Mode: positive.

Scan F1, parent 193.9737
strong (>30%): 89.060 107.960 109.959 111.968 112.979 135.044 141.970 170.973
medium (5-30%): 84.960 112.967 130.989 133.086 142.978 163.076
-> Likely calcium adduct ion: CaC4H5NO4Na+. (p = 0.55). Observed at 6.5 min.

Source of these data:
Acquired on: Q Exactive
Run type: blank
Dataset: ONR RatStudy
Repository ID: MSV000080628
